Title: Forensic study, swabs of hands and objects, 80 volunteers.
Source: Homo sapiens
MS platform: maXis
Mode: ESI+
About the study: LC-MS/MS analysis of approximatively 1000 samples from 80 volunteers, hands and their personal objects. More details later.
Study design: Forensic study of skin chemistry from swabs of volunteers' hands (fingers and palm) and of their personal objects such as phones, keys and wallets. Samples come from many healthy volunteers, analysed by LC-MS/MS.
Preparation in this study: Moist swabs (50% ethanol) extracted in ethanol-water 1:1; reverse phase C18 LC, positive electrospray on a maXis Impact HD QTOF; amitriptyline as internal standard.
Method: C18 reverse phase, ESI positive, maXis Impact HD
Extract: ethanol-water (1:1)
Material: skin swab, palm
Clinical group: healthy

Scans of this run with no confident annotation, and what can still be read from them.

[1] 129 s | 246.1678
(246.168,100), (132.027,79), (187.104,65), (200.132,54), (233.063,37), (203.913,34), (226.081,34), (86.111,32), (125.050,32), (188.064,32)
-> Ion formula probably C12H24NO4+. This scan alone may not settle the call. Much of the strong signal is not assigned to this ion.

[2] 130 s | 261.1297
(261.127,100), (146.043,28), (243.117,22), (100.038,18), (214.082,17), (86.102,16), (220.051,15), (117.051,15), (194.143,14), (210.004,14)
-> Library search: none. Formula: undetermined.

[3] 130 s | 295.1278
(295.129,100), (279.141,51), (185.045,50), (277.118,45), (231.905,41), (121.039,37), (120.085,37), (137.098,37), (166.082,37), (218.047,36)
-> Ion formula probably C14H19N2O5+. This scan alone may not settle the call. Much of the strong signal is not assigned to this ion.

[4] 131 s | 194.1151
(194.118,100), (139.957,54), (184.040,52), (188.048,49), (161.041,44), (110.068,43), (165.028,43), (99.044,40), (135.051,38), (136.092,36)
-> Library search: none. Formula: undetermined. Fragments with one fitting formula: 99.044 C5H7O2+.

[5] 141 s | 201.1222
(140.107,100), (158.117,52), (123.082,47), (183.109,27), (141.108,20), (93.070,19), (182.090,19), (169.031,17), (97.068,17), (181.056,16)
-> C9H17N2O3+; most likely C9H16N2O3 as [M+H]+. No structure assigned. Much of the strong signal is not assigned to this ion.

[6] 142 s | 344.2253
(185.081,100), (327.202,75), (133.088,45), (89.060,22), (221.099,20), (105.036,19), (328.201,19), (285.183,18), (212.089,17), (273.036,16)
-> Ion formula probably C14H34NO8+. This spectrum alone may not be enough to confirm it. Much of the strong signal is not assigned to this ion.

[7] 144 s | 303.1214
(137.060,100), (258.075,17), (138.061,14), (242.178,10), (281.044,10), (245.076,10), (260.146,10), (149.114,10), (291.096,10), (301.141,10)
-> Ion formula probably C17H19O5+.

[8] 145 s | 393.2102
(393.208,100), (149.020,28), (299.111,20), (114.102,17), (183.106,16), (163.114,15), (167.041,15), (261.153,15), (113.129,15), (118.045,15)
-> Ion formula probably C16H34NaO9+. This ion alone may not settle the call. Much of the strong signal is not assigned to this ion.

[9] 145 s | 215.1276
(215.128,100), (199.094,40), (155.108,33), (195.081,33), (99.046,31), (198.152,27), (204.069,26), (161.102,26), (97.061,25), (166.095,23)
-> Ion formula probably C11H19O4+. This spectrum alone may not be enough to confirm it. Much of the strong signal is not assigned to this ion.

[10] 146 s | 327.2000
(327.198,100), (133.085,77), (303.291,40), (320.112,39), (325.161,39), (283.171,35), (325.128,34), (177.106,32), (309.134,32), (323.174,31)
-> [M+H]+ of C14H30O8; best candidate, uncertain: heptaethylene glycol, OCCOCCOCCOCCOCCOCCOCCO. Much of the strong signal is not assigned to this ion.

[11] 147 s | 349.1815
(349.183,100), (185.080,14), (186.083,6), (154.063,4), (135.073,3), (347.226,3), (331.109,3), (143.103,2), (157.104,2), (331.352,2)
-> Ion formula probably C14H30NaO8+. This ion alone may not settle the call.

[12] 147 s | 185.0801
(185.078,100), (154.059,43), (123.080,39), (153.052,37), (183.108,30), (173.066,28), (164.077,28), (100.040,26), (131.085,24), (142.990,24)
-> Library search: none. Formula: undetermined. Fragments with one fitting formula: 131.085 C10H11+.

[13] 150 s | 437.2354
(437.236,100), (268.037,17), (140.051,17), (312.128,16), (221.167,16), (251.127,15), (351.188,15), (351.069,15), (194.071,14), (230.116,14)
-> Ion formula probably C18H38NaO10+. This ion alone may not settle the call. Much of the strong signal is not assigned to this ion.

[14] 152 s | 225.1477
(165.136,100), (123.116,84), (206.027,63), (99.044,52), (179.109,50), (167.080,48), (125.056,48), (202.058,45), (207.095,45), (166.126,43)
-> Assigned ions: 123.116 C9H15+, 99.044 C5H7O2+. Ion formula probably C13H21O3+. Much of the strong signal is not assigned to this ion.

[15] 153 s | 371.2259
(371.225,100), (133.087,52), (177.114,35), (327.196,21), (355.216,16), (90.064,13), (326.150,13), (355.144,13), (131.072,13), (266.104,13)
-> Ion formula probably C16H35O9+. Much of the strong signal is not assigned to this ion.
